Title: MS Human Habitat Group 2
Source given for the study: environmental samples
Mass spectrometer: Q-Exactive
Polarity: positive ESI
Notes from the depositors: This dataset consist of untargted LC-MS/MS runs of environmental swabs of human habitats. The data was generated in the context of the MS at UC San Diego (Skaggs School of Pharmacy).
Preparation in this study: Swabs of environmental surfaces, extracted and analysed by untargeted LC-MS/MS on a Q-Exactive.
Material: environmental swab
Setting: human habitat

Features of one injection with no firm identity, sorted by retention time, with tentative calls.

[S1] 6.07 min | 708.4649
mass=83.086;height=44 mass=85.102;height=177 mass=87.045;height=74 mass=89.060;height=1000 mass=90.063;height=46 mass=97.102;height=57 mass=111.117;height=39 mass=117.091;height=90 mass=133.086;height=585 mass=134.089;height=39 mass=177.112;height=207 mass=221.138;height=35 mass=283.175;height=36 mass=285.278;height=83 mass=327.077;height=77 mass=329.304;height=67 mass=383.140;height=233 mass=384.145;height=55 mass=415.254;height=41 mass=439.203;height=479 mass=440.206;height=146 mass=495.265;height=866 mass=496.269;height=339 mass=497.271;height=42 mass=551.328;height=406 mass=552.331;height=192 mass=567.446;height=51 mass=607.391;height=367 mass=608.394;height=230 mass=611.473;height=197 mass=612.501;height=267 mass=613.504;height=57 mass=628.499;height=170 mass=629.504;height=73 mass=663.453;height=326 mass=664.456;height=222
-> Mass differences fit HPO3 to 628.499. Small ions: 133.086 C6H13O3+, 117.091 C6H13O2+, 97.102 C7H13+, 89.060 C4H9O2+, 87.045 C4H7O2+, 85.102 C6H13+. Formula: undetermined. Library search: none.

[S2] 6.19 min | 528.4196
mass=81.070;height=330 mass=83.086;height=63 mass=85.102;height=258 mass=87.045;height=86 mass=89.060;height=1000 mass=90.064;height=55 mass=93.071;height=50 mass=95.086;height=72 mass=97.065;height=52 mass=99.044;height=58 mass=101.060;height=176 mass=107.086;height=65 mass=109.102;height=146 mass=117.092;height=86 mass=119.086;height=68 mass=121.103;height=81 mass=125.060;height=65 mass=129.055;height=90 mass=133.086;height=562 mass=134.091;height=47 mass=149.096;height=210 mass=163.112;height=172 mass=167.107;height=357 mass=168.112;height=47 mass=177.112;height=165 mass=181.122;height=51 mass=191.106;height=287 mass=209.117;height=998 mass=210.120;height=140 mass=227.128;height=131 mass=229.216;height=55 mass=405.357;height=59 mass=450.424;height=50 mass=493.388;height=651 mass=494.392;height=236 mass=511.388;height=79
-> Small ions: 163.112 C11H15O+, 133.086 C6H13O3+, 129.055 C6H9O3+, 125.060 C7H9O2+, 119.086 C9H11+, 117.092 C6H13O2+, 109.102 C8H13+, 107.086 C8H11+, 101.060 C5H9O2+, 99.044 C5H7O2+, 97.065 C6H9O+, 95.086 C7H11+, 89.060 C4H9O2+, 87.045 C4H7O2+, 85.102 C6H13+, 83.086 C6H11+, 81.070 C6H9+. Formula: undetermined. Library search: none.

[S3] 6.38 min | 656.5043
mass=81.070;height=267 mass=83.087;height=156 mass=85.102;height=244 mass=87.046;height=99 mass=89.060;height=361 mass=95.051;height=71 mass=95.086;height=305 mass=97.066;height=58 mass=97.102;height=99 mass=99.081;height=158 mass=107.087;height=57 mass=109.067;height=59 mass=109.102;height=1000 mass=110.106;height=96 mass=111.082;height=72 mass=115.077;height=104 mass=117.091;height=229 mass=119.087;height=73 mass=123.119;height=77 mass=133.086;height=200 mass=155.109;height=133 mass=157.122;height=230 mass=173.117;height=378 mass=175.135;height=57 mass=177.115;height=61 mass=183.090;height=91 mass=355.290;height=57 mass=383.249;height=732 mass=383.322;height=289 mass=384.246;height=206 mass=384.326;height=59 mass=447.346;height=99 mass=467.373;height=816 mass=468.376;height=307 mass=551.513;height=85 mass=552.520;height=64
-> Small ions: 157.122 C9H17O2+, 133.086 C6H13O3+, 117.091 C6H13O2+, 109.102 C8H13+, 99.081 C6H11O+, 97.102 C7H13+, 95.086 C7H11+, 89.060 C4H9O2+, 85.102 C6H13+, 81.070 C6H9+. Formula: undetermined. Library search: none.

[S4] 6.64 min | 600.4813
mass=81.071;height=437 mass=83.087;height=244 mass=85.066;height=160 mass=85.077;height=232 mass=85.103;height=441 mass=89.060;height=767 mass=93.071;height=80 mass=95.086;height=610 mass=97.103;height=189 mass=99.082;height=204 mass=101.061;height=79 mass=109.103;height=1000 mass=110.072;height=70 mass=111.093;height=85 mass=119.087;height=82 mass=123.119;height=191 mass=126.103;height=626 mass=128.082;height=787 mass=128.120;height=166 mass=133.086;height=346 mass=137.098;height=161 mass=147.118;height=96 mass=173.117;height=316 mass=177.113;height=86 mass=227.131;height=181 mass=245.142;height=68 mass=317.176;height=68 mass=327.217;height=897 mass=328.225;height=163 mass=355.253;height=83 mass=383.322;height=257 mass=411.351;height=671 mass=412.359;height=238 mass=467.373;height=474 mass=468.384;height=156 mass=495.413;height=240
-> Ion formula probably C34H66NO7+. This scan alone may not settle the call.

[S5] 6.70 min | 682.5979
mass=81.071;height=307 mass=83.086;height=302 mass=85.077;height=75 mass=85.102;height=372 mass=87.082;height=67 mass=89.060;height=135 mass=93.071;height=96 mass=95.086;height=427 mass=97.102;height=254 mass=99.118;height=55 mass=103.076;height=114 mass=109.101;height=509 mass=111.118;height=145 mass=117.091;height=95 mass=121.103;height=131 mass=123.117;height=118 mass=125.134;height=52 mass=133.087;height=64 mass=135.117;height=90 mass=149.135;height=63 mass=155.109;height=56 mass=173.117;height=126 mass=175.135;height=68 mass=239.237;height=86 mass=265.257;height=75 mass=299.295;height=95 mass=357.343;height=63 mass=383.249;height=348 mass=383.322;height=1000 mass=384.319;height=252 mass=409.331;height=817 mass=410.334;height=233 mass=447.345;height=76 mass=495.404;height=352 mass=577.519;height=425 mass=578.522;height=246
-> Ion formula probably C41H80NO6+.
Peak assignments: 81.071 C6H9+ | 83.086 C6H11+ | 85.102 C6H13+ | 93.071 C7H9+ | 95.086 C7H11+ | 97.102 C7H13+ | 103.076 C5H11O2+ | 109.101 C8H13+ | 117.091 C6H13O2+ | 123.117 C9H15+ | 135.117 C10H15+ | 173.117 C9H17O3+ | 239.237 C16H31O+ | 299.295 C19H39O2+ | 409.331 C25H45O4+ | 495.404 C30H55O5+ | 577.519 C37H69O4+

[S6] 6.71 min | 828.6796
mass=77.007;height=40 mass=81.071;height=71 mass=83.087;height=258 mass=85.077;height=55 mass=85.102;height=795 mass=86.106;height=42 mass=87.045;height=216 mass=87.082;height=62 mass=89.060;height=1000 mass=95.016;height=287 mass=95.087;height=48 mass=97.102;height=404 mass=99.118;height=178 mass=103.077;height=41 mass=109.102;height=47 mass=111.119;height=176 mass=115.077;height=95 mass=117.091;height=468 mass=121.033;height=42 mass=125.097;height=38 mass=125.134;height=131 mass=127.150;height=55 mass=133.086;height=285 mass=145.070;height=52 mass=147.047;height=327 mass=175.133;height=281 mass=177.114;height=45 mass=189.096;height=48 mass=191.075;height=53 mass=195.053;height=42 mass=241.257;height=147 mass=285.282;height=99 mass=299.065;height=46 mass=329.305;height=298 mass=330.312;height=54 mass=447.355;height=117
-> Ion formula probably C44H94NO12+. This scan alone may not settle the call.
Peak assignments: 81.071 C6H9+ | 85.102 C6H13+ | 87.045 C4H7O2+ | 95.087 C7H11+ | 97.102 C7H13+ | 109.102 C8H13+ | 117.091 C6H13O2+ | 175.133 C9H19O3+ | 329.305 C20H41O3+

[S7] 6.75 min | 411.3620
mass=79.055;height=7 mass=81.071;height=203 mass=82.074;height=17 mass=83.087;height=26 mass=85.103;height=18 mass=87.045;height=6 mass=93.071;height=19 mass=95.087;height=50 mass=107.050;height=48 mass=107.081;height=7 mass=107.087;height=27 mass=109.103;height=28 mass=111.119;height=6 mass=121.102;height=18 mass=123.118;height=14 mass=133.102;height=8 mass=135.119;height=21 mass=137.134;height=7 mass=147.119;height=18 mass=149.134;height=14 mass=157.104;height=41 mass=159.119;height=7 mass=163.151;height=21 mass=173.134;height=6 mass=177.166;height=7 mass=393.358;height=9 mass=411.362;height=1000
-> Ion formula probably C29H47O+. Another ion of the same compound would help confirm this.
Peak assignments: 81.071 C6H9+ | 107.050 C7H7O+ | 123.118 C9H15+ | 411.362 C29H47O+ (precursor)

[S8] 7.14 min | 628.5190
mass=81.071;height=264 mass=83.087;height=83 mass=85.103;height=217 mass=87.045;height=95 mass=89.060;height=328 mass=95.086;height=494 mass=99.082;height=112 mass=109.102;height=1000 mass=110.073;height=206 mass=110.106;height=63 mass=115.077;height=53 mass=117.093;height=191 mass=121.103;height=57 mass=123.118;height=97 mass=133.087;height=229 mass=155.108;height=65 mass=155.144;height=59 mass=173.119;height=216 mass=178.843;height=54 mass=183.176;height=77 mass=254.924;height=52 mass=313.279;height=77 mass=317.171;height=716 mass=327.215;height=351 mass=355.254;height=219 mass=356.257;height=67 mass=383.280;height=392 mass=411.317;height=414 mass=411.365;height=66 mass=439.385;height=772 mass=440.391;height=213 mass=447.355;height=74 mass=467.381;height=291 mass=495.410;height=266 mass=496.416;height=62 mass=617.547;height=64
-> Small ions: 109.102 C8H13+, 95.086 C7H11+, 89.060 C4H9O2+. Formula: undetermined. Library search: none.

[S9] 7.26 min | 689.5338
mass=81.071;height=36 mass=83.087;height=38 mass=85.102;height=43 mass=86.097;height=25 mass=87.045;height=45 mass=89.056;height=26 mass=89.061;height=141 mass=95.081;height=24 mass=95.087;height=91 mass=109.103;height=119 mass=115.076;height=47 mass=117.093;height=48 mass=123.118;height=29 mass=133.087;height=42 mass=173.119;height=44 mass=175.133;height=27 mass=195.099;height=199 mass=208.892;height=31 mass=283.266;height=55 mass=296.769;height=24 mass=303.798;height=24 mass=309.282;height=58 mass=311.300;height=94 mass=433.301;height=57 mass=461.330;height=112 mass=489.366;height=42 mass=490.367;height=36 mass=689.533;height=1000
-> Small ions: 115.076 C6H11O2+, 86.097 C5H12N+. Formula: undetermined. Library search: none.

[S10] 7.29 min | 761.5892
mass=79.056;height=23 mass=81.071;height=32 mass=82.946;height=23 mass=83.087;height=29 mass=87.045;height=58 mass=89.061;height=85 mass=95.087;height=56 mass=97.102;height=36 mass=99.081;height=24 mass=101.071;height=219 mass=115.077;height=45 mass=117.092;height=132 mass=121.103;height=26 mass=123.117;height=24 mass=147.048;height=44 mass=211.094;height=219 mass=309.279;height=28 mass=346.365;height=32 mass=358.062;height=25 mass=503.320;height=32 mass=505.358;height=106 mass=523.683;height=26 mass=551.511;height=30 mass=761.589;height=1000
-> Small ions: 123.117 C9H15+, 101.071 C4H9N2O+, 99.081 C6H11O+. Formula: undetermined. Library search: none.

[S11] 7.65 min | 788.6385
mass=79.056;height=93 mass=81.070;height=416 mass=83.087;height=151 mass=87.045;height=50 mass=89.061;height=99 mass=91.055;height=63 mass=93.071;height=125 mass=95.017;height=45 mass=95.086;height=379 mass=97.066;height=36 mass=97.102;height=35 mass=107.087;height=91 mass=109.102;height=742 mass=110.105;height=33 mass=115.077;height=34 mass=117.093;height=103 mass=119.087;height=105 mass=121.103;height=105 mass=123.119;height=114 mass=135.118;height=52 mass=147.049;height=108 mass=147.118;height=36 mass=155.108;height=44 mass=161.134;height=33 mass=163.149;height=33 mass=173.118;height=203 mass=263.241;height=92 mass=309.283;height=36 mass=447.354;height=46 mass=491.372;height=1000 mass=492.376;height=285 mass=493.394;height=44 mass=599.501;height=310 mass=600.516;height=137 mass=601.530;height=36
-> Small ions: 173.118 C9H17O3+, 109.102 C8H13+, 95.086 C7H11+, 81.070 C6H9+. Formula: undetermined. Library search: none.

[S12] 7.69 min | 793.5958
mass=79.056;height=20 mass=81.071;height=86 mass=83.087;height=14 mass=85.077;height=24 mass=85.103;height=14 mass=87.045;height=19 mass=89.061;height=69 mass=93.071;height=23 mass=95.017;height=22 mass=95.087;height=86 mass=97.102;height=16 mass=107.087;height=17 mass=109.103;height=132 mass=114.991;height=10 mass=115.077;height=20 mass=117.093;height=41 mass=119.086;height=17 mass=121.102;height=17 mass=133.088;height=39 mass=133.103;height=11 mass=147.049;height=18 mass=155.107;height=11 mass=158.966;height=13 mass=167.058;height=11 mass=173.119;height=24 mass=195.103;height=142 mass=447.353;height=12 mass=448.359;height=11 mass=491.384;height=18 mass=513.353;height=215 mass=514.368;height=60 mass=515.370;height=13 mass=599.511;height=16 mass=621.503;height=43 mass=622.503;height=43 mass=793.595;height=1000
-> Ion formula probably C43H86O10P+.

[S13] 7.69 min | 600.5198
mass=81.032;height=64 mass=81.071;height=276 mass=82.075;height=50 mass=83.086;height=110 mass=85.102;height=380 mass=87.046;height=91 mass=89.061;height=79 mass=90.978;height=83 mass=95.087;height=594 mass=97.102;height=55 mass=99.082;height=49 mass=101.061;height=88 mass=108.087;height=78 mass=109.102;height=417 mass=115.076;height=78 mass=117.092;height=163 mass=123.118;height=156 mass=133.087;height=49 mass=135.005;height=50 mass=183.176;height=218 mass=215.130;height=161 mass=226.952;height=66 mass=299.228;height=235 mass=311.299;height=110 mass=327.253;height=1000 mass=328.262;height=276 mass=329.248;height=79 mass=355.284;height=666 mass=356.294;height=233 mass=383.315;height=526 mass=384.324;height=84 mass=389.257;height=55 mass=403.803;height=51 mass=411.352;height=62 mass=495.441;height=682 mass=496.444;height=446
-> Ion formula probably C35H70NO6+. This spectrum alone may not be enough to confirm it.
Peak assignments: 83.086 C6H11+ | 85.102 C6H13+ | 97.102 C7H13+ | 109.102 C8H13+ | 117.092 C6H13O2+ | 123.118 C9H15+ | 215.130 C14H17NO+• | 327.253 C19H35O4+ | 329.248 C22H33O2+ | 355.284 C21H39O4+ | 383.315 C23H43O4+ | 495.441 C31H59O4+

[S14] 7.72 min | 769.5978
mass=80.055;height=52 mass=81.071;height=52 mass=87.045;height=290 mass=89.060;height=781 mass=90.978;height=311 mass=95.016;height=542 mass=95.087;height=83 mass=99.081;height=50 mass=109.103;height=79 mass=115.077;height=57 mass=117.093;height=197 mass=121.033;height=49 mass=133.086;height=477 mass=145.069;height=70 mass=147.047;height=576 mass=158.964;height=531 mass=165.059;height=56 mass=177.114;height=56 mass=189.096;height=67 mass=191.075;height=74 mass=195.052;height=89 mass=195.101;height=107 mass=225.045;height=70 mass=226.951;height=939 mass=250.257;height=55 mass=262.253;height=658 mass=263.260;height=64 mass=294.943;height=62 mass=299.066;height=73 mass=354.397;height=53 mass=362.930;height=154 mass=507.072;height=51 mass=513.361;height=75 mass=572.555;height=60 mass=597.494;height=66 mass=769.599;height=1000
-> Small ions: 133.086 C6H13O3+, 89.060 C4H9O2+. Formula: undetermined. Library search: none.

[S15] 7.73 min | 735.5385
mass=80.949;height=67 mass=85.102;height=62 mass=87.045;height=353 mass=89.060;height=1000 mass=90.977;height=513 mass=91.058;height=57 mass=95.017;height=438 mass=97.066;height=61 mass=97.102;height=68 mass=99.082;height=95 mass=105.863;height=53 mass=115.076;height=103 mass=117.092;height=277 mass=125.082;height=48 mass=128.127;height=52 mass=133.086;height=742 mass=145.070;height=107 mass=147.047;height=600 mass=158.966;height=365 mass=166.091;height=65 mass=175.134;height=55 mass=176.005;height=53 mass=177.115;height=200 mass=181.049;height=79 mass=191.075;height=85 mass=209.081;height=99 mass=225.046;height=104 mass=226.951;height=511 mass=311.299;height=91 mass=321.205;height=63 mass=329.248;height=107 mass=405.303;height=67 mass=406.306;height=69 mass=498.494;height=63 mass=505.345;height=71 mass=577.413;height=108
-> Small ions: 133.086 C6H13O3+, 89.060 C4H9O2+. Formula: undetermined. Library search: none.
